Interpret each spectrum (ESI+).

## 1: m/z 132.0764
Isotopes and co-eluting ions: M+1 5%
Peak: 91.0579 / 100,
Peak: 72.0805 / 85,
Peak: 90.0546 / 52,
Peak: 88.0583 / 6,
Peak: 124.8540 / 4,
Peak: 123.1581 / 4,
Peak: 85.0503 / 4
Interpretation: C4H10N3O2+; most likely C4H9N3O2 as [M+H]+. No structure assigned. Retention 9.8 min. Energy setting: 35.

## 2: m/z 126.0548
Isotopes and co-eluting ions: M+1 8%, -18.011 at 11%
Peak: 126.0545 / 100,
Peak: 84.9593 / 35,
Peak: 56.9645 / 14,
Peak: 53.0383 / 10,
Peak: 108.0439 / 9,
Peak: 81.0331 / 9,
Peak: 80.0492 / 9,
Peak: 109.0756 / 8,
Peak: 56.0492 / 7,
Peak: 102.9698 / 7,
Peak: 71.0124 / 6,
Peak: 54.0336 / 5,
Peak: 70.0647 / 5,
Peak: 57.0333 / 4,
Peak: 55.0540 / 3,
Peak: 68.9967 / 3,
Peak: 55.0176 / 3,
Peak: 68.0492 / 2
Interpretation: C6H8NO2+; most likely C6H7NO2 as [M+H]+. No structure assigned. Retention 9.8 min. Energy setting: 35.

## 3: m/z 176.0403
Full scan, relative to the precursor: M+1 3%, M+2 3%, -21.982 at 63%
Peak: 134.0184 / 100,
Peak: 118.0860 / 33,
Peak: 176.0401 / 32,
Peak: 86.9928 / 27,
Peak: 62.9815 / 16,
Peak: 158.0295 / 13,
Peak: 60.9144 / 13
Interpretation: Losses from the precursor: H2O to 158.0295. Formula: undetermined. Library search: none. Retention 9.8 min. Energy setting: 35.

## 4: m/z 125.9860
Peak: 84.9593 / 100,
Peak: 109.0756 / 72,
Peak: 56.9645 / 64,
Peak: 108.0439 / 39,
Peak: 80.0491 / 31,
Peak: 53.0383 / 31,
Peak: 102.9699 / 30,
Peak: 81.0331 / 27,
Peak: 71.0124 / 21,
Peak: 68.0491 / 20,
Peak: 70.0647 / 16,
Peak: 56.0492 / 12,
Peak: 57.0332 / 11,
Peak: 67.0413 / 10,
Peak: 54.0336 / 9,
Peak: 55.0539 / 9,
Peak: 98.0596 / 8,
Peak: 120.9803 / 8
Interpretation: Formula: undetermined. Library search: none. The spectrum may be mixed. Retention 9.8 min. Energy setting: 35.

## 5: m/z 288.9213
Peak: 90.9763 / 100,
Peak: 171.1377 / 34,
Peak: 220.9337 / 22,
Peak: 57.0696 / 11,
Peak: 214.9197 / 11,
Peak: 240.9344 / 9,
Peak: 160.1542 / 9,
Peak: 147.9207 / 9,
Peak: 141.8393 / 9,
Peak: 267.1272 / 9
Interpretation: Losses from the precursor: C2H2O3 to 214.9197. Formula: undetermined. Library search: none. Retention 9.8 min. Energy setting: 35.

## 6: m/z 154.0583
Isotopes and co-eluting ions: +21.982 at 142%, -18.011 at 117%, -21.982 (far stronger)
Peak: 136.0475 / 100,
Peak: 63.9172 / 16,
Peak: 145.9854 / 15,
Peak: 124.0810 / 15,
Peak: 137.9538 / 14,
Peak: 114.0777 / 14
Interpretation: [M+Na]+ of C4H9N3O2; best candidate, uncertain: Creatine, CN(CC(=O)O)C(=N)N. Retention 9.8 min. Energy setting: 35.
Peak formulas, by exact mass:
136.0475 = C4H7N3NaO+ (loss of H2O)
Structure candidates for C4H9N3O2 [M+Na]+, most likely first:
0.65 Creatine, CN(CC(=O)O)C(=N)N
0.35 other

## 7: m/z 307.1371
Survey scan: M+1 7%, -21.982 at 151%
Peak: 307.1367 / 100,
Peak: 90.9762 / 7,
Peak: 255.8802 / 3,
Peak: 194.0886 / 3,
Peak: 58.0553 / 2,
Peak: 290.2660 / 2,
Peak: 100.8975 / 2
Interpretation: Ion formula probably C12H20N4NaO4+. A better scan would help confirm this. Retention 9.9 min. Energy setting: 35.

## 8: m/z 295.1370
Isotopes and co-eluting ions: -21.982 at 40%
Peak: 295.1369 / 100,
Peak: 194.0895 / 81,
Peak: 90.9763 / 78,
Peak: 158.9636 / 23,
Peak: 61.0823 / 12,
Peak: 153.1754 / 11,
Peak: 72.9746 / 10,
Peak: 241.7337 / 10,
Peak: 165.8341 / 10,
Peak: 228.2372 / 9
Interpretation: Ion formula probably C11H20N4NaO4+. Another ion of the same compound would help confirm this. Retention 9.9 min. Energy setting: 35.

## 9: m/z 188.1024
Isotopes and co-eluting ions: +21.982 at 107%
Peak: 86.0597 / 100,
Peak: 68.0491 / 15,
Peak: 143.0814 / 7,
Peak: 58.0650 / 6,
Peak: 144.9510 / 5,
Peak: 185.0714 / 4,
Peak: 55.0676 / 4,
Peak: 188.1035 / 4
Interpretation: [M+H]+ of C7H13N3O3; a weak lead is N-(2-amino-2-oxoethyl)-4-hydroxypyrrolidine-2-carboxamide, NC(=O)CNC(=O)C1CC(O)CN1 or something close to it. Retention 9.9 min. Energy setting: 35.
Peak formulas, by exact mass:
188.1035 = precursor
143.0814 = C6H11N2O2+ (loss of CH3NO)
86.0597 = C4H8NO+ (loss of C3H6N2O2)
68.0491 = C4H6N+ (loss of C3H8N2O3)
58.0650 = C3H8N+ (loss of C4H6N2O3)
Structure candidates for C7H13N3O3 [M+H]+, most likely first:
0.66 N-(2-amino-2-oxoethyl)-4-hydroxypyrrolidine-2-carboxamide, NC(=O)CNC(=O)C1CC(O)CN1
0.34 other

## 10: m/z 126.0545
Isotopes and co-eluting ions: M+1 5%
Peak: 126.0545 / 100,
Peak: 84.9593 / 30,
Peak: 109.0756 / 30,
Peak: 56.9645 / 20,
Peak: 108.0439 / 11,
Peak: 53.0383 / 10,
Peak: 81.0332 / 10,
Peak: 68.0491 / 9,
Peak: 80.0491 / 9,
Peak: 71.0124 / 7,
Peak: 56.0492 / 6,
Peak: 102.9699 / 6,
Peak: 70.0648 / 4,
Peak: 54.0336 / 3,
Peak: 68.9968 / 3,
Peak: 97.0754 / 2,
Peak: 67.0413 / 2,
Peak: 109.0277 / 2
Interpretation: C6H8NO2+; most likely C6H7NO2 as [M+H]+. No structure assigned. Retention 9.9 min. Energy setting: 35.

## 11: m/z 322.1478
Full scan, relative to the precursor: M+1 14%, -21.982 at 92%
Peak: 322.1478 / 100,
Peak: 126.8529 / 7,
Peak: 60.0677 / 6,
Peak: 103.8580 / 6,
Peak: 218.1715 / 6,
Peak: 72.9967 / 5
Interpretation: Ion formula probably C12H21N5NaO4+. A better scan would help confirm this. Retention 9.9 min. Energy setting: 35.

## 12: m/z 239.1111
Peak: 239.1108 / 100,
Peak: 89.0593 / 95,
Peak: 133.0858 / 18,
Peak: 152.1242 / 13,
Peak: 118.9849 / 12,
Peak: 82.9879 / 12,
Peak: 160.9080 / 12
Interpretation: Formula: undetermined. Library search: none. The spectrum may be mixed. Retention 9.9 min. Energy setting: 35.

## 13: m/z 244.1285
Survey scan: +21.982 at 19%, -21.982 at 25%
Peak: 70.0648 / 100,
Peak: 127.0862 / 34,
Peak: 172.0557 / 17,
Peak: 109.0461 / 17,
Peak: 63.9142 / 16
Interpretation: Ion formula probably C10H18N3O4+. Retention 9.9 min. Energy setting: 35.
Peak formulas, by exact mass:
127.0862 = C6H11N2O+ (loss of C4H7NO3)
70.0648 = C4H8N+ (loss of C6H10N2O4)
Structure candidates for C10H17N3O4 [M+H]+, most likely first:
0.40 Gly-Pro-Ala, CC(NC(=O)C1CCCN1C(=O)CN)C(=O)O
0.06 Pro-Gly-Ala, CC(NC(=O)CNC(=O)C1CCCN1)C(=O)O
0.54 other

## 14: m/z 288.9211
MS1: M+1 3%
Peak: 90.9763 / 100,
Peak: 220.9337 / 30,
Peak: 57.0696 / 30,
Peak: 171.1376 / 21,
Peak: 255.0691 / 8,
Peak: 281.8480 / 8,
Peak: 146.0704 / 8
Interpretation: Formula: undetermined. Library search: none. Retention 9.9 min. Energy setting: 35.

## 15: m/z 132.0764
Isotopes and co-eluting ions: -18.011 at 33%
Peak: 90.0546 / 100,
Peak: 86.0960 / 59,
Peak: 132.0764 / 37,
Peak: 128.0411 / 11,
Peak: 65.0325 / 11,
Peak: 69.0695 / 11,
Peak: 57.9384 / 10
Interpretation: C4H10N3O2+; most likely C4H9N3O2 as [M+H]+. No structure assigned. A better scan would help confirm this. Retention 9.9 min. Energy setting: 35.
Peak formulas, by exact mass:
132.0764 = precursor
90.0546 = C3H8NO2+ (loss of CH2N2)
Structure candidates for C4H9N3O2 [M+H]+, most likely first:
0.32 Creatine, CN(CC(=O)O)C(=N)N
0.05 2-carbamimidamidopropanoic acid, CC(NC(=N)N)C(=O)O
0.63 other

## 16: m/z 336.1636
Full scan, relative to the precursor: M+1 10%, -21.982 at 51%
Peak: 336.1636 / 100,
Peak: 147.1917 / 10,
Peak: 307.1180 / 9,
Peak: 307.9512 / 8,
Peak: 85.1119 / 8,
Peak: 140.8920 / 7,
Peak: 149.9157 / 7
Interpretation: Composition C13H23N5NaO4+; not identified further. Another ion of the same compound would help confirm this. Retention 9.9 min. Energy setting: 35.

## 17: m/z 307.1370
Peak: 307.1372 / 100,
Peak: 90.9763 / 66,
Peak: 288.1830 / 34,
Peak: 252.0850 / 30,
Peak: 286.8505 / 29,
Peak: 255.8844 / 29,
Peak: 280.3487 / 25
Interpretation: Ion formula probably C12H20N4NaO4+. A better scan would help confirm this. Much of the strong signal is not assigned to this ion. The spectrum may be mixed. Retention 9.9 min. Energy setting: 35.

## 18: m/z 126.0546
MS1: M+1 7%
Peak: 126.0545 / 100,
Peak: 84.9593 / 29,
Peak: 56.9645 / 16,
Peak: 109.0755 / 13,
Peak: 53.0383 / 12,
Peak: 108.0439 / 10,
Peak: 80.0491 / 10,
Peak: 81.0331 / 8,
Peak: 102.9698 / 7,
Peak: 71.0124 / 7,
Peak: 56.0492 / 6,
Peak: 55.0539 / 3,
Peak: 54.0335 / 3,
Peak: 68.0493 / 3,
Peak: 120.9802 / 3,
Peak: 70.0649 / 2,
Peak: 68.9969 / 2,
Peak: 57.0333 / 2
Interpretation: C6H8NO2+; most likely C6H7NO2 as [M+H]+. No structure assigned. Retention 9.9 min. Energy setting: 35.

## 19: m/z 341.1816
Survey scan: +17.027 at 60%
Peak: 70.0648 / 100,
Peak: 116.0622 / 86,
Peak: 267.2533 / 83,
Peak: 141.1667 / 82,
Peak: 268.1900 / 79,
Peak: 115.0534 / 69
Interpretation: C15H25N4O5+; most likely C15H24N4O5 as [M+H]+. No structure assigned. A better scan would help confirm this. Retention 9.9 min. Energy setting: 35.
Peak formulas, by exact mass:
116.0622 = C9H8+•
115.0534 = C9H7+
70.0648 = C4H8N+
Structure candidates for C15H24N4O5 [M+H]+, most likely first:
0.21 CC(NC(=O)C1CCCN1)C(=O)NCC(=O)N1CCCC1C(=O)O (in silico)
0.79 other

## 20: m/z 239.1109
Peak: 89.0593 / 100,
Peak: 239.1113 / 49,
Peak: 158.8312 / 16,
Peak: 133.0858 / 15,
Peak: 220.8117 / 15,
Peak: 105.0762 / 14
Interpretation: Formula: undetermined. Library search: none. The spectrum may be mixed. Retention 9.9 min. Energy setting: 35.

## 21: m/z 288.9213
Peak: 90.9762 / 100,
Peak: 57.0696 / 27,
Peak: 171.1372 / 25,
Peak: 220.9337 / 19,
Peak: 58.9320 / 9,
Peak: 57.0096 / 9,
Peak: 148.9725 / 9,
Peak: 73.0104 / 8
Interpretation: Formula: undetermined. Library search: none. Retention 9.9 min. Energy setting: 35.

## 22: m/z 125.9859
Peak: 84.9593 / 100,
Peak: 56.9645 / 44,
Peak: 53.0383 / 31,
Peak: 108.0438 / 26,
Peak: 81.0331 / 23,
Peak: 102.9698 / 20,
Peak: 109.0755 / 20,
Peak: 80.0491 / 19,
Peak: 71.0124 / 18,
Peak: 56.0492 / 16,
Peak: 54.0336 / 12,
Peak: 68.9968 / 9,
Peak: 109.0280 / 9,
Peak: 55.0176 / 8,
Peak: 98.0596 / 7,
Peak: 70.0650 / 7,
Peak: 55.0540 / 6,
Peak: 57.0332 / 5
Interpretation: Formula: undetermined. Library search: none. The spectrum may be mixed. Retention 9.9 min. Energy setting: 35.

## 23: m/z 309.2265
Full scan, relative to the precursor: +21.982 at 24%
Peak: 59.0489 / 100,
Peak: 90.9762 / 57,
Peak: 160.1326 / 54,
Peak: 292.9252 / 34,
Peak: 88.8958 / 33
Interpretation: [M+H]+ of C15H32O6; best candidate, uncertain: PPG (5), CC(O)COC(C)COC(C)COC(C)COC(C)CO. Much of the strong signal is not assigned to this ion. Retention 10.0 min. Energy setting: 35.

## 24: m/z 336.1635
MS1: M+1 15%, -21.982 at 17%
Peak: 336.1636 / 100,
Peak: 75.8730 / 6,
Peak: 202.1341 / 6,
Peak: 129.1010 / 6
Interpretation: Composition C13H23N5NaO4+; not identified further. Another ion of the same compound would help confirm this. Retention 10.0 min. Energy setting: 35.

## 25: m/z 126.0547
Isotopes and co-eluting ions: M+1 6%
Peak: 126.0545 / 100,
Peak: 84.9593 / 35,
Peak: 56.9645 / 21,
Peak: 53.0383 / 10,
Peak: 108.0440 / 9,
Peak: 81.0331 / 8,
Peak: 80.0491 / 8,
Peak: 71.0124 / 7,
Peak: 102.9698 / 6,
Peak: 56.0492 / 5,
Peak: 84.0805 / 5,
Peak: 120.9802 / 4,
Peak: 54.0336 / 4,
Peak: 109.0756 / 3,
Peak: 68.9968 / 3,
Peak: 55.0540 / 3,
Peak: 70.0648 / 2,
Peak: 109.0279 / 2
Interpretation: C6H8NO2+; most likely C6H7NO2 as [M+H]+. No structure assigned. Retention 10.0 min. Energy setting: 35.

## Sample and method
Organism: Homo sapiens
Mass spectrometer: Obitrap ID-X Tribrid
Decomposition stage: Fresh
Clinical group: deceased body donor
Method: HILIC, positive ESI, metabolomics
Time: 2-10 days (fresh, pre-placement)
Material: tibial bone
Project: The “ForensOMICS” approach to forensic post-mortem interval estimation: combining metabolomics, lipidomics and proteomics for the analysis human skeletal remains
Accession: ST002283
